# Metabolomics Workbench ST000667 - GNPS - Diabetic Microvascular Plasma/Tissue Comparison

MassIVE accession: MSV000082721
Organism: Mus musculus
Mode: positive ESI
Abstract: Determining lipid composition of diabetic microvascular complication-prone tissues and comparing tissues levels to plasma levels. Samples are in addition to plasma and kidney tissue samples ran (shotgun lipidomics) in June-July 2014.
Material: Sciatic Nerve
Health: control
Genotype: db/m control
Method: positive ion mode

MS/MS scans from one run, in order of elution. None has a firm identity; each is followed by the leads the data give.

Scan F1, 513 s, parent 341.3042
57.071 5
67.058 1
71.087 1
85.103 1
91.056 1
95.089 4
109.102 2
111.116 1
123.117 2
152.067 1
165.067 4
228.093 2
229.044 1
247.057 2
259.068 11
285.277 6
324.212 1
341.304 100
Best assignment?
By mass alone: 123.117 C9H15+, 109.102 C8H13+. No confident formula. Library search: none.

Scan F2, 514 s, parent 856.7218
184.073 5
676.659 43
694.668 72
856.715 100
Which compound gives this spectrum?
Neutral losses: C6H12O6 to 676.659. No confident formula. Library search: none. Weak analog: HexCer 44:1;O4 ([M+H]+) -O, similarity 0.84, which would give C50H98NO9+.

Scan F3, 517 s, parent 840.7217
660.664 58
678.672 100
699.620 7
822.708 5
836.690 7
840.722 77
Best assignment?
Neutral losses: C6H10O5 to 678.672, C6H12O6 to 660.664. No confident formula. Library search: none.

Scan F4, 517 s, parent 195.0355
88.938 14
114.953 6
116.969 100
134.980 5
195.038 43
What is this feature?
Likely inorganic or metal-containing ion. Confidence 0.80.

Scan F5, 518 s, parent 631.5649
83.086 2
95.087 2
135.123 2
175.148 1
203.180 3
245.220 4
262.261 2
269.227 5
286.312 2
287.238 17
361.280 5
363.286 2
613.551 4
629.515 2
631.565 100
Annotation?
Ion formula probably C41H75O4+. Confidence 0.84.
Peaks:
  83.086: C6H11+
  175.148: C13H19+
  203.180: C15H23+
  269.227: C20H29+
  287.238: C20H31O+
  631.565: precursor

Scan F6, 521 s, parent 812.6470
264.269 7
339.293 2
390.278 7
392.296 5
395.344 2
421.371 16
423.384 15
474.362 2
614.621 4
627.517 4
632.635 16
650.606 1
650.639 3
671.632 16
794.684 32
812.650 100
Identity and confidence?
Composition C47H91NO7P+; not identified further. Class: Glycerophospholipids. Confidence 0.93.
Peaks:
  264.269: C18H34N+
  392.296: C27H38NO+
  423.384: C27H51O3+
  614.621: C42H80NO+
  632.635: C42H82NO2+
  650.606: C41H80NO4+
  671.632: C45H83O3+
  812.650: precursor

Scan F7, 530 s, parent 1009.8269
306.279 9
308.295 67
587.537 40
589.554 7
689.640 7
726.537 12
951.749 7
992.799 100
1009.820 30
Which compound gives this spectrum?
Ion formula probably C59H114N2O8P+. Confidence 0.65.
Ranked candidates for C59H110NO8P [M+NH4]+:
  CCCCCC=CCC=CCCCCCCCC(=O)OC(COCCCCCCCCC=CCCCCCCCC)COP(=O)(O)OCCNC(=O)CCCCCCCC=CCCCCCCCC, p=0.26
  other, p=0.74
Peaks:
  306.279: C20H36NO+
  308.295: C20H38NO+
  951.749: C55H104N2O8P+
  992.799: C59H111NO8P+
  1009.820: precursor

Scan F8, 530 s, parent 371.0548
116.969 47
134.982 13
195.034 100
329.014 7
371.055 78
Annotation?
Likely metal adduct ion. This scan alone may not settle the call. Confidence 0.71.

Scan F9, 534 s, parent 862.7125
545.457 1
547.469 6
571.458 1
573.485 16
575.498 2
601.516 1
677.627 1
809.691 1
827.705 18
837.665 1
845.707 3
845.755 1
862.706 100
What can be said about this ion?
Composition C50H97NNaO8+; not identified further. Class: Sphingolipids. This ion alone may not settle the call. Confidence 0.93.
Peaks:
  545.457: C33H62NaO4+
  573.485: C35H66NaO4+
  575.498: C35H68NaO4+
  601.516: C37H70NaO4+
  677.627: C47H81O2+
  809.691: C49H93O8+
  862.706: precursor

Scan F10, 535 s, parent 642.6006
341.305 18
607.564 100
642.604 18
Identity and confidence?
Ion formula probably C39H80NO5+.
Peaks:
  341.305: C21H41O3+
  607.564: C39H75O4+
  642.604: precursor

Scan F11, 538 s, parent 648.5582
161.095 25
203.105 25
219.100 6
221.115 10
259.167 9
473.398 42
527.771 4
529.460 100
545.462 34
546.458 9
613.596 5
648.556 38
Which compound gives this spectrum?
Ion formula probably C40H74NO5+. Confidence 0.59.
Peaks:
  203.105: C13H15O2+
  219.100: C13H15O3+
  473.398: C31H53O3+
  529.460: C35H61O3+
  648.556: precursor

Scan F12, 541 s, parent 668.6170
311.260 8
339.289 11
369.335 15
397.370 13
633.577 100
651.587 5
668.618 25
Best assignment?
Composition C41H82NO5+; not identified further.

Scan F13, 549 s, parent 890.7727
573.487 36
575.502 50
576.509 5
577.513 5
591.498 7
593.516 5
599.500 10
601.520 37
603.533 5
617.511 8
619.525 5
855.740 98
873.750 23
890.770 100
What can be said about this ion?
Neutral losses: NH3 to 873.750, H2O + NH3 to 855.740. No confident formula. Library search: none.

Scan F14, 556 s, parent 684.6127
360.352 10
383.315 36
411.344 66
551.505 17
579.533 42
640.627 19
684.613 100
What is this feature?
Composition C41H82NO6+; not identified further. Class: Glycerolipids. Confidence 0.99.
Peaks:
  383.315: C23H43O4+
  551.505: C35H67O4+
  579.533: C37H71O4+
  640.627: C40H82NO4+
  684.613: precursor

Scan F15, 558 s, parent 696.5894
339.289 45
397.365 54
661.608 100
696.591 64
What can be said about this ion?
Composition C45H78NO4+; not identified further. This scan alone may not settle the call.

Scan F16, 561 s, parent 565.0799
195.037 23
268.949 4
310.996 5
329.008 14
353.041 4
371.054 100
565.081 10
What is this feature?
Ranked ion formulas (unconfirmed): C16H27N2O16P2+ (92% of fragment height). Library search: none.
